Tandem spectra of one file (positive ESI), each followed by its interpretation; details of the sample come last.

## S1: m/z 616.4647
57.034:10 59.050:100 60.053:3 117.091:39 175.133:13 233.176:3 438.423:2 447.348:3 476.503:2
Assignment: Likely PPG (10), CC(O)COC(C)COC(C)COC(C)COC(C)COC(C)COC(C)COC(C)COC(C)COC(C)CO (C30H62O11, [M+NH4]+). Confidence 0.81. It comes off at 4.6 min.
Chance of each structure for C30H62O11 [M+NH4]+: PPG (10), CC(O)COC(C)COC(C)COC(C)COC(C)COC(C)COC(C)COC(C)COC(C)COC(C)CO (81%); CC(O)COC(C)COC(C)COC(C)COC(C)COCC(C)OCC(C)OCC(C)OCC(C)OCC(C)O (6%); none of these (13%)
Annotated peaks: 57.034 C3H5O+; 59.050 C3H7O+; 117.091 C6H13O2+; 175.133 C9H19O3+

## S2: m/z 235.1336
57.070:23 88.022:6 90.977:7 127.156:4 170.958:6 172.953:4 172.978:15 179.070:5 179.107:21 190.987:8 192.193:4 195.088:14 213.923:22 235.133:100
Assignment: Ion formula probably C14H19O3+. It comes off at 4.7 min.

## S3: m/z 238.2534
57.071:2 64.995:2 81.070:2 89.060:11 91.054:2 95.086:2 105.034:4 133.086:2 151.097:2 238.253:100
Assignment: Ion formula probably C16H32N+. This ion alone may not settle the call. It comes off at 4.7 min.

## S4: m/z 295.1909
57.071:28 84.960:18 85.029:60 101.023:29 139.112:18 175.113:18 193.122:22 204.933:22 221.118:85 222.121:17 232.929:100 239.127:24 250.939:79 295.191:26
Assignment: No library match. Formula: undetermined. Neutral losses: C4H8 to 239.127. By mass alone: 57.071 C4H9+. It comes off at 4.7 min.

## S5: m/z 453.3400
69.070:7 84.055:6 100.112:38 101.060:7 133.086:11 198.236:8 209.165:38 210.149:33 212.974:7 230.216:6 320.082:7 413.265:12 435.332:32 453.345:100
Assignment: Ion formula probably C24H45N4O4+. Confidence 0.76. It comes off at 4.8 min.
Annotated peaks: 69.070 C5H9+; 84.055 C3H6N3+; 100.112 C6H14N+; 101.060 C5H9O2+; 209.165 C12H21N2O+; 210.149 C12H20NO2+; 435.332 C24H43N4O3+ (H2O lost); 453.345 C24H45N4O4+ precursor

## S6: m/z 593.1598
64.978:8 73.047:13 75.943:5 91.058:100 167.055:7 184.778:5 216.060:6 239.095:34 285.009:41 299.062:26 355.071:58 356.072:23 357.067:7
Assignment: Likely siloxane background ion. Confidence 0.95. It comes off at 4.8 min.

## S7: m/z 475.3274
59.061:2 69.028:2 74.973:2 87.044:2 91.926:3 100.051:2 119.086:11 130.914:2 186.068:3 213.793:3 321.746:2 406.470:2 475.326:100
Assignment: Likely formula C24H44N4O4 ([M+Na]+, ion C24H44N4NaO4+). This ion alone may not settle the call. Confidence 0.71. It comes off at 4.8 min.
Annotated peaks: 59.061 C2H7N2+; 87.044 C4H7O2+; 100.051 C3H6N3O+; 119.086 C9H11+; 475.326 C24H44N4NaO4+ precursor

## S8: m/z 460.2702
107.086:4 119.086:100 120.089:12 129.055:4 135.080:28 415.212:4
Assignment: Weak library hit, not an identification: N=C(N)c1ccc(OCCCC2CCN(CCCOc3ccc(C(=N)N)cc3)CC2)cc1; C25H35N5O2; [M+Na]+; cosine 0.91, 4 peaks. Formula: undetermined. It comes off at 4.8 min.

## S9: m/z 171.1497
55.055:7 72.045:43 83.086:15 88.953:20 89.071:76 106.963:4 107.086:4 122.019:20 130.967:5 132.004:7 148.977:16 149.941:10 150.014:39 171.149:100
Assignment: Tentatively 3-Cyclohexyl-1,1-dimethylurea, CN(C)C(=O)NC1CCCCC1 (C9H18N2O, [M+H]+). Confidence 0.61. It comes off at 4.8 min.
Chance of each structure for C9H18N2O [M+H]+: 3-Cyclohexyl-1,1-dimethylurea, CN(C)C(=O)NC1CCCCC1 (61%); none of these (39%)
Annotated peaks: 55.055 C4H7+ (C5H12N2O lost); 72.045 C3H6NO+ (C6H13N lost); 83.086 C6H11+ (C3H8N2O lost); 89.071 C3H9N2O+ (C6H10 lost); 107.086 C8H11+ (CH8N2O lost); 171.149 C9H19N2O+ precursor

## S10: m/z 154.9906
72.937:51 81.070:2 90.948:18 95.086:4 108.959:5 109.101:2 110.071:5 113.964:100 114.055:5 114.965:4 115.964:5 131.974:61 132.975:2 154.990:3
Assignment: Likely inorganic or metal-containing ion. Confidence 0.80. It comes off at 4.8 min.

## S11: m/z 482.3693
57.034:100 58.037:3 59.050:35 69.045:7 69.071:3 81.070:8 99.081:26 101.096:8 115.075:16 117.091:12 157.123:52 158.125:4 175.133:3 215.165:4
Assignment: Likely formula C24H48O8 ([M+NH4]+, ion C24H52NO8+). Confidence 0.88. It comes off at 4.8 min.
Chance of each structure for C24H48O8 [M+NH4]+: C=CCOCC(C)OCC(C)OCC(C)OCC(C)OCC(C)OCC(C)OCC(C)O (in silico) (22%); none of these (78%)
Annotated peaks: 57.034 C3H5O+; 59.050 C3H7O+; 81.070 C6H9+; 99.081 C6H11O+; 101.096 C6H13O+; 115.075 C6H11O2+; 117.091 C6H13O2+; 157.123 C9H17O2+

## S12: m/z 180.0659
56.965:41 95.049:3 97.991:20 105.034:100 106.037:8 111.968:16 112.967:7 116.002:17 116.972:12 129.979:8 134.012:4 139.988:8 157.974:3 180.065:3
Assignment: Composition C9H10NO3+; not identified further. Much of the strong signal is not assigned to this ion. It comes off at 4.9 min.

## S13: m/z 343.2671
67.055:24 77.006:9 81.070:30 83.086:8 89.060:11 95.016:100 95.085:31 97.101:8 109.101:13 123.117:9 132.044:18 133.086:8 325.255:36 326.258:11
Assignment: Ion formula probably C20H39O2S+. Confidence 0.62. It comes off at 4.9 min.
Chance of each structure for C20H38O2S [M+H]+: CCCCCC=CCC=CCCCCCCCCS(=O)CCO (in silico) (16%); none of these (84%)
Annotated peaks: 67.055 C5H7+; 77.006 C2H5OS+; 81.070 C6H9+; 83.086 C6H11+; 95.016 C2H7O2S+; 95.085 C7H11+; 97.101 C7H13+; 109.101 C8H13+; 123.117 C9H15+; 325.255 C20H37OS+ (H2O lost)

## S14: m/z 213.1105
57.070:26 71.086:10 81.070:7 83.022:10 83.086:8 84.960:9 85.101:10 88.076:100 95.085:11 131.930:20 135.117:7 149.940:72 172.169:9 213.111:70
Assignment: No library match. Formula: undetermined. By mass alone: 88.076 C4H10NO+, 85.101 C6H13+, 83.086 C6H11+, 71.086 C5H11+, 57.070 C4H9+. It comes off at 4.9 min.

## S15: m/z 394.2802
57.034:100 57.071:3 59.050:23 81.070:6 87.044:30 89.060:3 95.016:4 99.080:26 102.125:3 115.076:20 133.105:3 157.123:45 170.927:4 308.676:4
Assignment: Ion formula probably C19H40NO7+. Confidence 0.50. It comes off at 4.9 min.
Annotated peaks: 57.034 C3H5O+; 59.050 C3H7O+; 81.070 C6H9+; 87.044 C4H7O2+; 99.080 C6H11O+; 115.076 C6H11O2+; 157.123 C9H17O2+

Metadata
Mass spectrometer: Q Exactive
Study design: Data set from a Q Exactive LC-MS/MS study of a cyclic peptide natural product, 94NPD2, which is similar to veraguamides. The runs include the sample, related fraction, blanks and a standard mix; no comparison between biological conditions is designed.
Method: Q Exactive, Vanquish, DDA, positive mode
Run type: blank
Study: cyclic peptide 94NPD2 - positive mode
